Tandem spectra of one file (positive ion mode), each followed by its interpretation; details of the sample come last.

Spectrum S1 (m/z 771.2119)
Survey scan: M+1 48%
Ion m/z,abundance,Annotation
271.0073,10000,C10H7O9+
301.1943,869,C23H25+
Assignment: Tentative composition C37H39O18+. A better scan would help confirm this. Estimated probability 0.70. tR 59.0 min. Collision energy 35.
Ranked candidates: CC(=O)OCC1OC(Oc2cc(O)c3c(=O)c(-c4ccc(O)cc4)coc3c2)C=CC1OC1OC(COC(C)=O)C(OC(C)=O)C(OC(C)=O)C1OC(C)=O as [M+H]+ 0.11; Pelargonidin 3-(6''-ferulylglucoside)-5-glucoside, COc1cc(C=CC(=O)OCC2OC(Oc3cc4c(OC5OC(CO)C(O)C(O)C5O)cc(O)cc4[o+]c3-c3ccc(O)cc3)C(O)C(O)C2O)ccc1O as [M]+ 0.03; other 0.86

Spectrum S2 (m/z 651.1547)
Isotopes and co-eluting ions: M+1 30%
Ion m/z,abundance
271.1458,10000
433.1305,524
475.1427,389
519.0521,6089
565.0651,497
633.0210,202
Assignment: Ion formula C29H31O17+; adduct and structure open. A better scan would help confirm this. tR 58.3 min. Collision energy 35.

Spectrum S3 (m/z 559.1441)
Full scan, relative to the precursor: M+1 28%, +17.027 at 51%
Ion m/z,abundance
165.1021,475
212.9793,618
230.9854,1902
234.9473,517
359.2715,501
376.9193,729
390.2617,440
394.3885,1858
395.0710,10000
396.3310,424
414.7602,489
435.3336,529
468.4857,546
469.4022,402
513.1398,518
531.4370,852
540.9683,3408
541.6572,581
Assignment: Tentative composition C27H27O13+. Some main peaks are unassigned, so the spectrum may be mixed. tR 58.8 min. Collision energy 35.

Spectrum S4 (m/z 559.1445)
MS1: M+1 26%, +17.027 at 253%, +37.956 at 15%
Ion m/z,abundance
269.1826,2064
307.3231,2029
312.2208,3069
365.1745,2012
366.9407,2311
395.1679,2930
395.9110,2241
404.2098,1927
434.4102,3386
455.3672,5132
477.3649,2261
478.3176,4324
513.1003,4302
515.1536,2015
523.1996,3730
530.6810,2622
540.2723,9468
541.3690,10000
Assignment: Precursor loses CO2 to 515.1536. tR 57.9 min. Collision energy 35.

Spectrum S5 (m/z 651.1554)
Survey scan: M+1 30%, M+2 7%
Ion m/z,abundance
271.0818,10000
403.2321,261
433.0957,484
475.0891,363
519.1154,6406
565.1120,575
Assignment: Candidate ion formulas, none certain: C21H37N2O17P2+, score 0.29. Precursor loses C5H8O4 to 519.1154. tR 57.4 min. Collision energy 35.

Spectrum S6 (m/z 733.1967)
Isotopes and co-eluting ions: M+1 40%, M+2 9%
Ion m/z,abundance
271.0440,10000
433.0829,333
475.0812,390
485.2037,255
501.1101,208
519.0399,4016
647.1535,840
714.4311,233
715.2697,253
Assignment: Candidate ion formulas, none certain: C33H34N4NaO14+, score 0.13. tR 57.9 min. Collision energy 35.

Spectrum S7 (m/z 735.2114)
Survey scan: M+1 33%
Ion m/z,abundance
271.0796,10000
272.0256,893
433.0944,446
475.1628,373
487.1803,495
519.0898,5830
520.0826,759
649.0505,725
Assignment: Candidate ion formulas, none certain: C28H40N4O17P+, score 0.13. tR 58.6 min. Collision energy 35.

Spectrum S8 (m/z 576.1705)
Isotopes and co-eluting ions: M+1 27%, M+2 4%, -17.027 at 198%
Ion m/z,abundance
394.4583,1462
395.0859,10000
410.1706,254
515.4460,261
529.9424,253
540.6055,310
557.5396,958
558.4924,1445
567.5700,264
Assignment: Candidate ion formulas, none certain: C27H30NO13+, score 0.40. tR 58.9 min. Collision energy 35.

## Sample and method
Listed for the study as a whole: Petroselinum crispum, blank sample
Acquired on: LTQ-FT (Thermo Fisher Scientific)
This injection: tissue: shoot; organism: Petroselinum crispum; cultivar: Paramount
Dataset: LC-MS analysis of parsley
